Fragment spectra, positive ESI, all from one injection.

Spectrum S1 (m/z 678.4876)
{85.103=958; 87.045=482 [C4H7O2+]; 89.061=3928 [C4H9O2+]; 121.067=1783 [C8H9O+]; 131.072=502 [C6H11O3+]; 133.088=8754 [C6H13O3+]; 134.091=583; 147.082=1478 [C10H11O+]; 149.098=730 [C10H13O+]; 165.093=2191 [C10H13O2+]; 175.099=747; 177.114=3625 [C8H17O4+]; 191.109=644 [C12H15O2+]; 209.121=958; 221.142=981; 247.209=8144 [C17H27O+]; 248.213=1316; 265.165=504 [C12H25O6+]; 273.223=851 [C19H29O+]; 289.256=588 [C20H33O+]; 291.236=9999 [C19H31O2+]; 292.240=2059; 317.250=562 [C21H33O2+]; 335.262=1258 [C21H35O3+]; 535.317=964 [C26H47O11+ (C9H21N lost)]; 661.459=3191 [C35H65O11+ (NH3 lost)]; 662.460=1345; 678.486=4392 [C35H68NO11+ precursor]}
Result: Tentatively CCCCCCCCCc1ccc(OCCOCCOCCOCCOCCOCCOCCOCCOCCOCCO)cc1 or a related isomer (C35H64O11, [M+NH4]+). Confidence 0.51. Retention 455 s.
Possible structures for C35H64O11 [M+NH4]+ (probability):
- CCCCCCCCCc1ccc(OCCOCCOCCOCCOCCOCCOCCOCCOCCOCCO)cc1 0.27
- CCCCCCC(C)(C)c1ccc(OCCOCCOCCOCCOCCOCCOCCOCCOCCOCCO)cc1 0.16
- CC(C)CC(C)CC(C)c1ccc(OCCOCCOCCOCCOCCOCCOCCOCCOCCOCCO)cc1 0.04
- none of these 0.53

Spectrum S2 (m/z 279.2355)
{67.056=2571 [C5H7+]; 79.056=1346 [C6H7+]; 81.071=7245 [C6H9+ (C12H22O2 lost)]; 82.075=1249; 91.056=676 [C7H7+ (C11H24O2 lost)]; 93.069=2245 [C7H9+ (C11H22O2 lost)]; 95.087=9999 [C7H11+ (C11H20O2 lost)]; 105.070=1051 [C8H9+ (C10H22O2 lost)]; 107.087=2346 [C8H11+ (C10H20O2 lost)]; 109.102=2956 [C8H13+ (C10H18O2 lost)]; 119.086=503 [C9H11+ (C9H20O2 lost)]; 121.103=2102 [C9H13+ (C9H18O2 lost)]; 123.118=1676 [C9H15+ (C9H16O2 lost)]; 131.086=1208 [C10H11+ (C8H20O2 lost)]; 133.107=564; 135.085=655; 135.118=950 [C10H15+ (C8H16O2 lost)]; 136.933=625; 137.060=538 [C8H9O2+ (C10H22 lost)]; 137.135=980 [C10H17+ (C8H14O2 lost)]; 145.104=584; 147.117=995 [C11H15+ (C7H16O2 lost)]; 149.135=924; 159.118=564; 163.154=706; 173.137=929; 187.151=670; 195.145=493}
Result: Probably FA 18:3, C18H30O2, as [M+H]+. Confidence 0.81. Retention 422 s.

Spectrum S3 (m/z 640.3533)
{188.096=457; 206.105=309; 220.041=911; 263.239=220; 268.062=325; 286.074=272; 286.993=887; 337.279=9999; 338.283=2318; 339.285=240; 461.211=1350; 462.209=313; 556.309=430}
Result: Tentative composition C29H55NO12P+. This scan alone may not settle the call. Confidence 0.72. Retention 394 s.
Possible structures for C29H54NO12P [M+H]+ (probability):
- CCCCCC=CCC=CCCCCCCCC(=O)OC(CO)COP(=O)(O)OCCNCC1(O)OCC(O)C(O)C1O 0.12
- CCCCCC=CCC=CCCCCCCCC(=O)OCC(O)COP(=O)(O)OCCNCC1(O)OCC(O)C(O)C1O 0.11
- none of these 0.77

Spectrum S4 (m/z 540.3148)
{86.097=656 [C5H12N+]; 104.109=3466 [C5H14NO+]; 146.983=1961; 184.076=3232; 283.199=283; 335.263=1167; 437.214=299; 481.167=296; 481.238=9999 [C23H39NaO7P+ (C3H9N lost)]; 482.242=2988; 483.240=380; 540.318=2052}
Result: C26H48NNaO7P+; most likely C26H48NO7P as [M+Na]+. No structure assigned. Confidence 0.96. Retention 392 s.

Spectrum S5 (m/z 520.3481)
{86.098=357; 104.109=2098 [C5H14NO+]; 125.002=628 [C2H6O4P+]; 184.077=9999 [C12H10NO+]; 185.080=652; 258.114=326; 337.279=369; 502.337=519; 520.348=2522 [C26H51NO7P+ precursor]}
Result: C26H51NO7P+; most likely C26H50NO7P as [M+H]+. No structure assigned. Confidence 0.98. Retention 407 s.

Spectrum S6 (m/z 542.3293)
{81.070=261; 86.099=519; 93.073=276; 95.086=239; 104.111=235; 109.101=239; 123.117=241; 146.985=9999 [C4H4O4P+]; 147.988=463; 164.992=638 [C2H7NaO5P+]; 184.076=1099; 233.193=224; 240.106=241; 337.278=6537; 338.283=1703; 339.276=293; 359.262=909 [C23H35O3+ (C3H15NNaO4P lost)]; 473.211=220; 483.256=7426; 484.259=1881; 485.264=438; 542.328=3166 [C26H50NNaO7P+ precursor]}
Result: C26H50NNaO7P+; most likely C26H50NO7P as [M+Na]+. No structure assigned. Class: Glycerophospholipids. Confidence 1.00. Retention 403 s.

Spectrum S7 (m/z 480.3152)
{95.087=222; 98.986=258; 121.102=286; 135.118=335; 155.013=485; 173.024=354; 247.245=232; 265.257=409; 308.299=1748 [C20H38NO+ (C3H9O6P lost)]; 309.304=569; 339.294=9999 [C21H39O3+ (C2H8NO4P lost)]; 340.298=2583; 341.302=252}
Result: Tentatively the lipid LPE 18:1 (C23H46NO7P, [M+H]+). Confidence 0.62. Retention 429 s.

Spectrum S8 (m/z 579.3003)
{81.072=483; 93.071=268; 95.087=478 [C7H11+]; 98.986=1178 [H4O4P+]; 107.086=309; 109.030=347; 109.103=655 [C8H13+]; 121.105=548; 123.119=494; 133.104=299; 135.119=273; 137.135=588 [C10H17+]; 147.119=349; 149.132=349; 151.148=351; 155.012=9999; 156.019=252; 161.133=478 [C12H17+]; 163.152=359; 175.150=407 [C13H19+]; 243.030=304; 245.230=991; 263.240=2893 [C18H31O+]; 264.243=515; 317.067=809; 337.280=3198; 338.282=942; 425.298=267}
Result: Tentatively the lipid LPI 18:2 (C27H49O12P, [M+H-H2O]+). Confidence 0.66. Retention 395 s.

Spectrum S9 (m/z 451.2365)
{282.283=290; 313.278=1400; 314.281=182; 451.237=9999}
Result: Ion formula C22H36NaO8+; adduct and structure open. This ion alone may not settle the call. Retention 419 s.

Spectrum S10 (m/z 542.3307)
{86.098=301; 104.109=2666 [C5H14NO+]; 146.984=1575 [C4H4O4P+]; 184.075=267; 337.280=1067; 338.283=259; 439.228=211; 473.207=241; 483.256=9999 [C25H40O7P+ (C3H9N lost)]; 484.260=2776; 485.261=378; 502.336=359; 539.322=216; 542.330=1797}
Result: Tentatively the lipid LPC 20:5 (C28H48NO7P, [M+H]+). This scan alone may not settle the call. Confidence 0.68. Retention 408 s.

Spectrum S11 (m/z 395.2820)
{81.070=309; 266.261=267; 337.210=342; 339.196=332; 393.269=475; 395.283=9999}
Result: Tentative composition C23H39O5+. This scan alone may not settle the call. Retention 437 s.

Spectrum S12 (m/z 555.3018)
{95.087=298; 98.987=1157; 155.013=9999; 156.017=392; 221.230=249; 239.240=1066 [C16H31O+]; 243.030=280; 313.278=3181 [C19H37O3+]; 314.276=762; 317.066=862 [C9H18O10P+]; 337.279=431 [C21H37O3+]; 393.246=383; 401.296=304; 473.202=756}
Result: Probably LPI 16:0, C25H49O12P, as [M+H-H2O]+. Confidence 0.74. Retention 406 s.

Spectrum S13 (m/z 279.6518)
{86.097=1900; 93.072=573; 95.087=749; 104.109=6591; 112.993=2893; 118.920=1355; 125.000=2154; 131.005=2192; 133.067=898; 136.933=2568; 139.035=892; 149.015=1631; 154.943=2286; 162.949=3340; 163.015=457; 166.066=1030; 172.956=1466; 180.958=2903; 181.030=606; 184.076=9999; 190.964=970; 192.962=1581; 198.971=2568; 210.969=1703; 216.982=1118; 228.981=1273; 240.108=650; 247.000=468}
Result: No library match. No confident formula. Retention 410 s.

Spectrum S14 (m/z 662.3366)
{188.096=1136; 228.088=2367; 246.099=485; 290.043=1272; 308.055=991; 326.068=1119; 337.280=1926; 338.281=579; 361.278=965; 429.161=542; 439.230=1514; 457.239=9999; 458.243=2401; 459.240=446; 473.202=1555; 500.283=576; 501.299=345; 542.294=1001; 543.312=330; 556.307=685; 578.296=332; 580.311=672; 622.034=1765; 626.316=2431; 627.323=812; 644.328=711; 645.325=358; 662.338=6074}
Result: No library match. Ranked ion formulas (unconfirmed): C38H48NO9+ (90% of fragment height). Precursor loses 2 H2O to 626.316. Retention 398 s.

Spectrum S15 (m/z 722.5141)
{85.103=560; 87.046=696 [C4H7O2+]; 89.061=3369 [C4H9O2+]; 121.067=965; 127.149=618 [C9H19+]; 133.088=9999 [C6H13O3+]; 147.084=948; 149.098=848 [C10H13O+]; 165.093=1859 [C10H13O2+]; 175.100=788; 177.114=4860 [C8H17O4+]; 178.117=560; 191.110=573; 193.126=554; 209.117=732 [C12H17O3+]; 221.142=1199; 247.209=8158 [C17H27O+]; 248.212=1146; 265.170=705; 273.222=905 [C19H29O+]; 291.236=9916 [C19H31O2+]; 292.241=2588; 317.253=767; 335.263=1478; 579.344=720 [C28H51O12+ (C9H21N lost)]; 705.487=3896 [C37H69O12+ (NH3 lost)]; 706.489=1499; 722.512=7758 [C37H72NO12+ precursor]}
Result: Tentatively CCCCCCCCCc1ccc(OCCOCCOCCOCCOCCOCCOCCOCCOCCOCCOCCO)cc1 (C37H68O12, [M+NH4]+). This scan alone may not settle the call. Confidence 0.55. Retention 453 s.
Possible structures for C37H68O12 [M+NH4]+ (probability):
- CCCCCCCCCc1ccc(OCCOCCOCCOCCOCCOCCOCCOCCOCCOCCOCCO)cc1 0.55
- none of these 0.45

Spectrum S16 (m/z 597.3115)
{95.087=331; 98.986=506 [H4O4P+]; 109.103=270; 155.013=1362; 173.023=467; 261.041=481; 263.241=648; 335.079=417 [C9H20O11P+]; 337.279=9999 [C21H37O3+]; 338.282=2517; 339.285=272}
Result: Tentatively the lipid LPI 18:2 (C27H49O12P, [M+H]+). This scan alone may not settle the call. Confidence 0.55. Retention 394 s.

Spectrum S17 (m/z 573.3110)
{98.986=394; 155.013=1318; 173.023=308; 239.241=375; 261.042=297; 313.278=9999 [C19H37O3+]; 314.282=2096; 315.282=206; 335.078=211}
Result: Probably LPI 16:0, C25H49O12P, as [M+H]+. Confidence 0.90. Retention 406 s.

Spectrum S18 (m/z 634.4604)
{85.103=557; 89.061=2932 [C4H9O2+]; 121.066=2014 [C8H9O+]; 131.073=500; 133.087=8837 [C6H13O3+]; 147.082=1684 [C10H11O+]; 149.098=827 [C10H13O+]; 163.115=577; 165.093=2444 [C10H13O2+]; 175.100=820; 177.114=3798 [C8H17O4+]; 191.109=757 [C12H15O2+]; 209.120=1221 [C12H17O3+]; 221.139=803 [C10H21O5+]; 247.209=9125 [C17H27O+]; 248.212=1905; 273.224=1060 [C19H29O+]; 291.235=9999 [C19H31O2+]; 292.239=2036; 319.229=559 [C20H31O3+]; 335.262=1516; 336.265=457; 341.209=537 [C22H29O3+]; 491.288=1357 [C24H43O10+ (C9H21N lost)]; 492.295=428; 617.432=4497 [C33H61O10+ (NH3 lost)]; 618.438=1509; 634.458=3476 [C33H64NO10+ precursor]}
Result: Tentatively Nonoxynol-9, CCCCCCCCCc1ccc(OCCOCCOCCOCCOCCOCCOCCOCCOCCO)cc1 (C33H60O10, [M+NH4]+). Confidence 0.54. Retention 455 s.
Possible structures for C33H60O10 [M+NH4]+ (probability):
- Nonoxynol-9, CCCCCCCCCc1ccc(OCCOCCOCCOCCOCCOCCOCCOCCOCCO)cc1 0.54
- CCC(C)CCC(CC)c1ccc(OCCOCCOCCOCCOCCOCCOCCOCCOCCO)cc1 0.07
- CCC(C)CC(C)(CC)c1ccc(OCCOCCOCCOCCOCCOCCOCCOCCOCCO)cc1 0.06
- CCCCCCC(C)(C)c1ccc(OCCOCCOCCOCCOCCOCCOCCOCCOCCO)cc1 0.05
- none of these 0.28

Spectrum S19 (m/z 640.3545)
{106.067=223; 122.062=1004 [C7H8NO+]; 134.062=274; 140.073=909; 152.073=1564; 170.084=526; 188.095=3769 [C8H14NO4+]; 189.098=387; 206.106=1031; 220.041=824; 276.066=248; 294.078=893; 337.279=9999; 338.282=2507; 339.284=305; 538.301=1431; 539.303=451; 556.311=4223; 557.314=1382; 558.319=243; 586.322=657; 604.332=696; 605.336=255; 622.342=212; 640.355=286 [C29H55NO12P+ precursor]}
Result: C29H55NO12P+; most likely C29H54NO12P as [M+H]+. No structure assigned. Class: Glycerophospholipids. This scan alone may not settle the call. Confidence 0.82. Retention 398 s.
Possible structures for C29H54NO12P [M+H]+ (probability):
- CCCCCC=CCC=CCCCCCCCC(=O)OCC(O)COP(=O)(O)OCCNCC1(O)OCC(O)C(O)C1O 0.36
- CCCCCC=CCC=CCCCCCCCC(=O)OC(CO)COP(=O)(O)OCCNCC1(O)OCC(O)C(O)C1O 0.22
- Hexosyl LPE 18:2, CCCCCC=CCC=CCCCCCCCC(=O)OC(CO)COP(=O)(O)OCCNC1OC(CO)C(O)C(O)C1O 0.05
- none of these 0.37

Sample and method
Source given for the study: food metagenome
Mass spectrometer: maXis
Material: food and beverage
Extract: ethanol
Method: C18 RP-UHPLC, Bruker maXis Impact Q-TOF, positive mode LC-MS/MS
Project: Global Foodomics dataset 3500
Tags: food
